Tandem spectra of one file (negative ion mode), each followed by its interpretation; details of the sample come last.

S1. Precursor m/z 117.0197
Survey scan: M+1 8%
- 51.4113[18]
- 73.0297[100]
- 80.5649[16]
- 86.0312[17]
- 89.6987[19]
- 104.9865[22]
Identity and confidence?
The ion is C4H5O4-. Retention time: 24.5 min. Collision energy 37.
Assigned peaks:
- 73.0297 = C3H5O2- loss of CO2

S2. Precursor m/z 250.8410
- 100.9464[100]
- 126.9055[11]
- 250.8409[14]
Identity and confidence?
Reads as inorganic or metal-containing ion. Retention time: 24.5 min. Collision energy 37.

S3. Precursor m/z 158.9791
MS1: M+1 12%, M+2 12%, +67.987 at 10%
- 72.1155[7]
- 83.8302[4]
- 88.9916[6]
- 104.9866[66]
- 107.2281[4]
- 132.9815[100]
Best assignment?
Reads as inorganic or metal-containing ion. Retention time: 24.6 min. Collision energy 37.

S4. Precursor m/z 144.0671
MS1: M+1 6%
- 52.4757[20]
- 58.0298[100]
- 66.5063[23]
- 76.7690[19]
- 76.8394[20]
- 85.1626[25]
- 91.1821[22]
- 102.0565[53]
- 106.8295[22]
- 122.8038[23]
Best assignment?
The ion is C6H10NO3-. May be an in-source fragment. Some main peaks are unassigned, so the spectrum may be mixed. Retention time: 24.6 min. Collision energy 37.

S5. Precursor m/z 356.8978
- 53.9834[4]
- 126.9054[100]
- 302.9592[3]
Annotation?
Reads as inorganic or metal-containing ion. Retention time: 24.6 min. Collision energy 37.

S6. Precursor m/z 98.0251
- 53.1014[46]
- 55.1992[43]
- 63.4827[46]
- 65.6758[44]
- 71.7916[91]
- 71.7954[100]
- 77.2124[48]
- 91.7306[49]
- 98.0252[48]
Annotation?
Tentative composition C4H4NO2-. Another ion of the same compound would help confirm this. Some main peaks are unassigned, so the spectrum may be mixed. Retention time: 24.7 min. Collision energy 37.

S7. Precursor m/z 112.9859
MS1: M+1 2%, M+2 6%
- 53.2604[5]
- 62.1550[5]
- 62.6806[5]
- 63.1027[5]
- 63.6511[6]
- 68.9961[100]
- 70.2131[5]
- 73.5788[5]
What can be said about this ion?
[M-H]- of C2HF3O2; best candidate, uncertain: Trifluoroacetic acid, O=C(O)C(F)(F)F. Likely class: Carboxylic acids and derivatives. A better scan would help confirm this. Retention time: 24.7 min. Collision energy 37.
Candidates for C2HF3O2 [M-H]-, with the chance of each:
- Trifluoroacetic acid, O=C(O)C(F)(F)F: 0.55
- 2,2-difluoro-2-hydroxyacetyl fluoride, O=C(F)C(O)(F)F: 0.11
- fluoro 2,2-difluoroacetate, O=C(OF)C(F)F: 0.03
- not listed: 0.31
Assigned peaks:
- 68.9961 = CF3- loss of CO2

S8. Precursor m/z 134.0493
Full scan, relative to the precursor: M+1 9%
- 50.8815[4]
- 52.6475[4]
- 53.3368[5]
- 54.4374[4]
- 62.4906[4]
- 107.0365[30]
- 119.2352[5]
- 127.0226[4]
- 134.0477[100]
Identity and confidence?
Ion C5H4N5-, likely [M-H]- of C5H5N5; structure open. Retention time: 25.0 min. Collision energy 37.

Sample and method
Organism or sample type: Mus musculus
Mass spectrometer: Thermo Q Exactive Plus Orbitrap
Preparation in this study: Hepatocytes extracted on dry ice with 80:20 methanol:water, dried, reconstituted in acetonitrile:methanol:water; mixed mode HILICpak VT50 2D column, Q Exactive Plus, negative ESI, full MS 65-975 m/z.
Sample: material: primary hepatocytes; time: 60 min after glutamine; genotype: wild type; treatment: 5 mM glutamine resupply after glutamine-free medium; chromatography: Other; HILICpak VT50 2D column (150 mm x 2.0 mm, 5 µm particle size, Shodex, Japan)
Dataset: GLS2KO vs WT mouse hepatocytes
